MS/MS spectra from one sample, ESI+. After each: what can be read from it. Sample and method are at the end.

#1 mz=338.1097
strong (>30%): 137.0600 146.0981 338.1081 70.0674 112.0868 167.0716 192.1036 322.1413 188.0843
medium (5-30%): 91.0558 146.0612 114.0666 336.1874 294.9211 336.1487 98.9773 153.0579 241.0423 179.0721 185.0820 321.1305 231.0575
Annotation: No annotation. Retention 2.5 min.

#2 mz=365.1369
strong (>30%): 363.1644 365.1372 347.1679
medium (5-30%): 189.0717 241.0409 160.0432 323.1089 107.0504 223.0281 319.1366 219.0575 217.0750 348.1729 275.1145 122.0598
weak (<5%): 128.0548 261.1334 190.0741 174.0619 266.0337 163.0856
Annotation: Composition C20H22NaO5+; not identified further. This ion alone may not settle the call. Much of the strong signal is not assigned to this ion. Retention 2.6 min.

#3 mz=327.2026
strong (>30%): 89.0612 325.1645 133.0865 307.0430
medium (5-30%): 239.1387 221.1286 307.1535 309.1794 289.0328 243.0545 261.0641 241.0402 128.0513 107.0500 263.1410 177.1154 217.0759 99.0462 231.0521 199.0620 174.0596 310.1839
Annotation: [M+H]+ of C14H30O8; best candidate, uncertain: heptaethylene glycol, OCCOCCOCCOCCOCCOCCOCCO. Much of the strong signal is not assigned to this ion. Retention 2.6 min.

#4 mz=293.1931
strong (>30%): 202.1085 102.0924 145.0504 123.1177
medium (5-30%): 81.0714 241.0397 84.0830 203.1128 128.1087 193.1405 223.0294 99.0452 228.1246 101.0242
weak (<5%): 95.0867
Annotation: By mass alone: 123.1177 C9H15+, 81.0714 C6H9+. Retention 2.6 min.

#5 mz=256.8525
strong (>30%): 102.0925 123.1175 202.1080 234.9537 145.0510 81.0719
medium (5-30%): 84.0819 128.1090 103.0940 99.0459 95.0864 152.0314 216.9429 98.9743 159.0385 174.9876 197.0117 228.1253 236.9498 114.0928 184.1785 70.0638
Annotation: Not annotated. Retention 2.8 min.

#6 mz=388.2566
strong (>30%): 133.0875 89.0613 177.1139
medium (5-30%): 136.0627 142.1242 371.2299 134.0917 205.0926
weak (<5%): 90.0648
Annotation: Likely Octaethylene glycol, OCCOCCOCCOCCOCCOCCOCCOCCO (C16H34O9, [M+NH4]+). (p = 0.87). Retention 2.8 min.
Fragment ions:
- 89.0613 C4H9O2+
- 133.0875 C6H13O3+
- 177.1139 C8H17O4+
- 371.2299 C16H35O9+
Candidates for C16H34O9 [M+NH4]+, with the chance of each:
- Octaethylene glycol, OCCOCCOCCOCCOCCOCCOCCOCCO (0.87)
- something else (0.13)

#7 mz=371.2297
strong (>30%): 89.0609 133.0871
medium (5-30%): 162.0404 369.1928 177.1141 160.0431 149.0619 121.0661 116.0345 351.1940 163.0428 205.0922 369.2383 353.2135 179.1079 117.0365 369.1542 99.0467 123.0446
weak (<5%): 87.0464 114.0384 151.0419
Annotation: [M+H]+ of C16H34O9; best candidate, uncertain: Octaethylene glycol, OCCOCCOCCOCCOCCOCCOCCOCCO. This scan alone may not settle the call. (p = 0.64). Retention 2.8 min.
Fragment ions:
- 89.0609 C4H9O2+
- 121.0661 C8H9O+
- 123.0446 C7H7O2+
- 133.0871 C6H13O3+
- 149.0619 C9H9O2+
- 177.1141 C8H17O4+
- 179.1079 C11H15O2+
- 353.2135 C16H33O8+
Candidates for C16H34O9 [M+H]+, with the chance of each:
- Octaethylene glycol, OCCOCCOCCOCCOCCOCCOCCOCCO (0.64)
- something else (0.36)

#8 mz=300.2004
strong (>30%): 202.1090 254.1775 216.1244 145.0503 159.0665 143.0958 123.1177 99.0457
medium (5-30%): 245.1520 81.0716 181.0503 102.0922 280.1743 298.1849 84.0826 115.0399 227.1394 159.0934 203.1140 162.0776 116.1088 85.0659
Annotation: Tentative composition C12H30NO7+. This spectrum alone may not be enough to confirm it. (p = 0.56). Retention 2.9 min.
Fragment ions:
- 81.0716 C6H9+
- 85.0659 C5H9O+
- 99.0457 C5H7O2+
- 115.0399 C5H7O3+
- 123.1177 C9H15+
- 145.0503 C6H9O4+
- 159.0665 C7H11O4+
- 162.0776 C6H12NO4+
- 202.1090 C9H16NO4+
- 216.1244 C10H18NO4+

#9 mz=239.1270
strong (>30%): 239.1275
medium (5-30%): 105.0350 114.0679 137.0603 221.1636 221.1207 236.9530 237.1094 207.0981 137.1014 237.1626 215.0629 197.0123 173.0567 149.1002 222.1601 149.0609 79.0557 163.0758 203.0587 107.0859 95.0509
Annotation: Neutral losses: C5H8O4 to 107.0859. By mass alone: 95.0509 C6H7O+, 79.0557 C6H7+. Retention 2.9 min.

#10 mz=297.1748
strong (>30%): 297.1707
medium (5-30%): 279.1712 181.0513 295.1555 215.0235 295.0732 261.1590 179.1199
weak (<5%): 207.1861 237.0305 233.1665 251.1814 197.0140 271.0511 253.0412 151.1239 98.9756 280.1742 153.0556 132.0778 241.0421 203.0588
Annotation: By mass alone: 151.1239 C9H15N2+. Retention 2.9 min.

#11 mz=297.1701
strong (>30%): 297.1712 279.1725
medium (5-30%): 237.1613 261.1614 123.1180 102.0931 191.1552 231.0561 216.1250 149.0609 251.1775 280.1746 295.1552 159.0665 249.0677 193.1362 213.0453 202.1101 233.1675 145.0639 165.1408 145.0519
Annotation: By mass alone: 165.1408 C10H17N2+, 123.1180 C9H15+, 102.0931 C5H12NO+. Retention 2.9 min.

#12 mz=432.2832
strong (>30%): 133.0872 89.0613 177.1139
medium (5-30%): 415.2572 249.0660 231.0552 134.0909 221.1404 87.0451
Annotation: Likely Nonaethylene glycol, OCCOCCOCCOCCOCCOCCOCCOCCOCCO (C18H38O10, [M+NH4]+). Likely class: Organooxygen compounds. (p = 0.86). Retention 3.0 min.
Fragment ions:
- 87.0451 C4H7O2+
- 89.0613 C4H9O2+
- 133.0872 C6H13O3+
- 177.1139 C8H17O4+
- 221.1404 C10H21O5+
- 415.2572 C18H39O10+
Candidates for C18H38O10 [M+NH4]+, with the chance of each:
- Nonaethylene glycol, OCCOCCOCCOCCOCCOCCOCCOCCOCCO (0.86)
- something else (0.14)

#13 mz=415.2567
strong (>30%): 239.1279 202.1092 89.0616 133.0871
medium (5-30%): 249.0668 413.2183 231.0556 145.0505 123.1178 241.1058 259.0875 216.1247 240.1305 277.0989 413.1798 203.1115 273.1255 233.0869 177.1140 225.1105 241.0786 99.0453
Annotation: Composition C18H39O10+; not identified further. This scan alone may not settle the call. Much of the strong signal is not assigned to this ion. Retention 3.0 min.

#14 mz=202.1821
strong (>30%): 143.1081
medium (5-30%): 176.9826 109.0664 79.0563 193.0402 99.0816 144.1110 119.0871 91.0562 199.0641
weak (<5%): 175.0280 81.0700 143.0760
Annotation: Tentative composition C11H24NO2+. This scan alone may not settle the call. (p = 0.89). Retention 3.0 min.
Fragment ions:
- 81.0700 C6H9+
- 91.0562 C7H7+
- 99.0816 C6H11O+
- 109.0664 C7H9O+
- 143.1081 C8H15O2+

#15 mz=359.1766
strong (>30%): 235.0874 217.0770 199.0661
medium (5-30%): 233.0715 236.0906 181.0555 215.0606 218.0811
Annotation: Tentative formulas, best first: C20H24FN2O3+ (score 0.12, explains 93%). Retention 3.1 min.

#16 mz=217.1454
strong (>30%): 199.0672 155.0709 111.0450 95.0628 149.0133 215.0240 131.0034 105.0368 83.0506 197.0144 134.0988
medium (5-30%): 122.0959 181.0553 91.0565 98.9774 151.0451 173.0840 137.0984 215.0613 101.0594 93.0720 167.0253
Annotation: No annotation. Retention 3.1 min.

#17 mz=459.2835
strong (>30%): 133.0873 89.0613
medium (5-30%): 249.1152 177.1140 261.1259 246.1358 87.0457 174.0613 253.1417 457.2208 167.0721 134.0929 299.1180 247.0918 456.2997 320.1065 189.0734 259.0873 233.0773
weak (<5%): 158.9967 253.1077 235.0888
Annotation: Likely decaethylene glycol, OCCOCCOCCOCCOCCOCCOCCOCCOCCOCCO (C20H42O11, [M+H]+). Likely class: Organooxygen compounds. (p = 0.82). Retention 3.1 min.
Fragment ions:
- 87.0457 C4H7O2+
- 89.0613 C4H9O2+
- 133.0873 C6H13O3+
- 167.0721 C9H11O3+
- 177.1140 C8H17O4+
- 249.1152 C14H17O4+
Candidates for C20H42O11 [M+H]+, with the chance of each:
- decaethylene glycol, OCCOCCOCCOCCOCCOCCOCCOCCOCCOCCO (0.82)
- something else (0.18)

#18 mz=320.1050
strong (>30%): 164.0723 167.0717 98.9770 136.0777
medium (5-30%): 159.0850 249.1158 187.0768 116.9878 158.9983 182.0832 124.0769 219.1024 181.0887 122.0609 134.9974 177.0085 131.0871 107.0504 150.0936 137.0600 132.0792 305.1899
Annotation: Reads as calcium adduct ion (CaC14H20N2O4+). (p = 0.56). Retention 3.1 min.

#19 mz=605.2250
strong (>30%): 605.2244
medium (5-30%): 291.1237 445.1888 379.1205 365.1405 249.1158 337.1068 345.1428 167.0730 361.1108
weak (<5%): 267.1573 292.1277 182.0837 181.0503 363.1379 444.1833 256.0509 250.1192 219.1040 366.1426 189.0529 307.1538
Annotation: [M+Na]+ of C28H38O13; a weak lead is Lyoniresinol 9'-glucoside, COc1cc(C2c3c(cc(OC)c(O)c3OC)CC(CO)C2COC2OC(CO)C(O)C(O)C2O)cc(OC)c1O or something close to it. This scan alone may not settle the call. (p = 0.65). Retention 3.1 min.
Fragment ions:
- 181.0503 C9H9O4+
- 219.1040 C13H15O3+
- 337.1068 C18H18NaO5+
- 363.1379 C17H24NaO7+
- 605.2244 C28H38NaO13+ (precursor)
Candidates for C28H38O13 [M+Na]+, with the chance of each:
- Lyoniresinol 9'-glucoside, COc1cc(C2c3c(cc(OC)c(O)c3OC)CC(CO)C2COC2OC(CO)C(O)C(O)C2O)cc(OC)c1O (0.65)
- something else (0.35)

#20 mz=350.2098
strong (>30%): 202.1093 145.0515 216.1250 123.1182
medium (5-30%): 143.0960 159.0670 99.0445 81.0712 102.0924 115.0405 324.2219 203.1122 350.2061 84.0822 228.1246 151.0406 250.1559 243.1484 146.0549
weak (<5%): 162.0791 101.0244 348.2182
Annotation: Tentative composition C18H28N3O4+. This spectrum alone may not be enough to confirm it. (p = 0.55). Retention 3.2 min.
Fragment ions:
- 81.0712 C6H9+
- 84.0822 C5H10N+
- 99.0445 C5H7O2+
- 101.0244 C4H5O3+
- 102.0924 C5H12NO+
- 115.0405 C5H7O3+
- 123.1182 C9H15+
- 145.0515 C6H9O4+
- 151.0406 C8H7O3+
- 159.0670 C7H11O4+
- 202.1093 C9H16NO4+
- 216.1250 C10H18NO4+
- 228.1246 C11H18NO4+
- 243.1484 C15H19N2O+
- 250.1559 C13H20N3O2+
- 350.2061 C18H28N3O4+ (precursor)

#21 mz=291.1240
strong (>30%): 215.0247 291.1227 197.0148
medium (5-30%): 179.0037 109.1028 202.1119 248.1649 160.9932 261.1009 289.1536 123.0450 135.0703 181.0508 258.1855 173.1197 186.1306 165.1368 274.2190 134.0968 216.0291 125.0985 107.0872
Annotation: Tentative composition C14H20NaO5+. This scan alone may not settle the call. Much of the strong signal is not assigned to this ion. Retention 3.2 min.

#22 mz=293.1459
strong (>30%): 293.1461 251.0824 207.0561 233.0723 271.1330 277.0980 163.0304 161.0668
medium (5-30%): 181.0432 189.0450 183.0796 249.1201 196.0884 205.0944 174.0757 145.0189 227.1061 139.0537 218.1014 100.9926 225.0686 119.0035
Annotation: Reads as calcium adduct ion (CaC15H25O3+). (p = 0.55). Retention 3.3 min.

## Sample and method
Organism or sample type: Homo sapiens
Instrument: impact
Study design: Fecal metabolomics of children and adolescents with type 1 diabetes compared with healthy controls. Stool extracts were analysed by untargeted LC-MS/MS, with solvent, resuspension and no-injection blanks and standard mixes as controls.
Sample: clinical group: healthy; extract: methanol-water (1:1); method: C18 reverse phase, positive ESI, Bruker Maxis Impact; material: feces
Data set: SEED Grants - - Fecal
